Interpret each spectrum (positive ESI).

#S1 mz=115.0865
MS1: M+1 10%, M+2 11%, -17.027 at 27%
strong (>30%): 70.065 [C4H8N+ (CH3NO lost)]
medium (5-30%): 115.087 [C5H11N2O+ precursor]
weak (<5%): 97.076
Ion formula C5H11N2O+; adduct and structure open. Class: Carboxylic acids and derivatives. Confidence 1.00. tR 947 s. Collision energy 50.
Possible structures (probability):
- Ornithine, NCCCC(N)C(=O)O as [M+H-H2O]+ 0.30
- prolinamide, NC(=O)C1CCCN1 as [M+H]+ 0.09
- 3-aminopiperidin-2-one, NC1CCCNC1=O as [M+H]+ 0.04
- other 0.57

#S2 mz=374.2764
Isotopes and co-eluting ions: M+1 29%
strong (>30%): 84.081 [C5H10N+] 129.102 [C6H13N2O+]
medium (5-30%): 72.081 [C4H10N+] 130.086 [C6H12NO2+] 147.113 [C6H15N2O2+] 183.148 246.182 [C11H24N3O3+]
weak (<5%): 95.033 101.107 138.127 303.902
Tentatively lysylvalyllysine, CC(C)C(NC(=O)C(N)CCCCN)C(=O)NC(CCCCN)C(=O)O or a related isomer (C17H35N5O4, [M+H]+). Class: Polypeptides. Confidence 0.52. tR 947 s. Collision energy 50.
Possible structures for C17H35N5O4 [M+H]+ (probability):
- lysylvalyllysine, CC(C)C(NC(=O)C(N)CCCCN)C(=O)NC(CCCCN)C(=O)O 0.52
- other 0.48

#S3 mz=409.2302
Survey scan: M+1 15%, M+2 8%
strong (>30%): 70.065 [C4H8N+] 110.071 [C5H8N3+] 312.179 [C14H24N4O4+•]
medium (5-30%): 112.087 [C5H10N3+] 175.118 [C6H15N4O2+] 249.148
Likely formula C17H28N8O4 ([M+H]+, ion C17H29N8O4+). Confidence 0.99. tR 946 s. Collision energy 50.
Possible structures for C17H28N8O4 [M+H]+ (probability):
- NC(N)=NCCCC(NC(=O)C(N)Cc1cnc[nH]1)C(=O)N1CCCC1C(=O)O 0.12
- NC(N)=NCCCC(N)C(=O)NC(Cc1cnc[nH]1)C(=O)N1CCCC1C(=O)O 0.03
- other 0.85

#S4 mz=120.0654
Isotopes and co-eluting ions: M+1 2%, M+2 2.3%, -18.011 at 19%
strong (>30%): 56.049 [C3H6N+ (CH2O2 + H2O lost)] 74.060 [C3H8NO+ (CH2O2 lost)] 103.054
medium (5-30%): 57.033 [C3H5O+ (CH5NO2 lost)] 77.038 91.054 93.070 102.055 [C4H8NO2+ (H2O lost)]
weak (<5%): 42.034 84.044 95.049 105.045
Ion formula C4H10NO3+; adduct and structure open. Class: Carboxylic acids and derivatives. Confidence 1.00. tR 947 s. Collision energy 50.

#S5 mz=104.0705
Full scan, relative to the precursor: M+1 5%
strong (>30%): 56.049 [C3H6N+ (CH4O2 lost)] 61.011
medium (5-30%): 57.034 [C3H5O+ (CH5NO lost)] 58.065 [C3H8N+ (CH2O2 lost)] 87.044 [C4H7O2+ (NH3 lost)] 104.070 [C4H10NO2+ precursor]
weak (<5%): 45.988 67.987 69.988 74.060 [C3H8NO+ (CH2O lost)] 80.008 86.060
Likely formula C4H9NO2 ([M+H]+, ion C4H10NO2+). Confidence 0.86. tR 947 s. Collision energy 50.
Possible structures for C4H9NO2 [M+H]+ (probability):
- (3-aminooxetan-3-yl)methanol, NC1(CO)COC1 0.11
- other 0.89

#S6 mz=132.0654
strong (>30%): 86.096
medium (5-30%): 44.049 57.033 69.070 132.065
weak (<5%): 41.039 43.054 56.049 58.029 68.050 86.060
Ion formula C5H10NO3+; adduct and structure open. Some main peaks are unassigned, so the spectrum may be mixed. The spectrum may be mixed. tR 948 s. Collision energy 50.

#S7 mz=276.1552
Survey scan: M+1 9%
strong (>30%): 84.081 [C5H10N+]
medium (5-30%): 129.102 [C6H13N2O+]
weak (<5%): 56.050 [C3H6N+] 60.056 83.077 84.045
Tentatively lysylglutamic acid, NCCCCC(N)C(=O)NC(CCC(=O)O)C(=O)O or a related isomer (C11H21N3O5, [M+H]+). Class: Carboxylic acids and derivatives. Confidence 0.53. tR 947 s. Collision energy 50.
Possible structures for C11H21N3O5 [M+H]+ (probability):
- lysylglutamic acid, NCCCCC(N)C(=O)NC(CCC(=O)O)C(=O)O 0.53
- gamma-Glutamyllysine, NCCCCC(NC(=O)CCC(N)C(=O)O)C(=O)O 0.03
- other 0.44

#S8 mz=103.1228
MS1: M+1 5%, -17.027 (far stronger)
strong (>30%): 86.096 [C5H12N+ (NH3 lost)]
medium (5-30%): 57.053 69.070 77.038
[M+H]+ of C5H14N2, probably Cadaverine, NCCCCCN. Class: Organonitrogen compounds. Confidence 0.86. tR 946 s. Collision energy 50.
Possible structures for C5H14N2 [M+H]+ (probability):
- Cadaverine, NCCCCCN 0.86
- other 0.14

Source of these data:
MS platform: Thermo Orbitrap Exploris 240
This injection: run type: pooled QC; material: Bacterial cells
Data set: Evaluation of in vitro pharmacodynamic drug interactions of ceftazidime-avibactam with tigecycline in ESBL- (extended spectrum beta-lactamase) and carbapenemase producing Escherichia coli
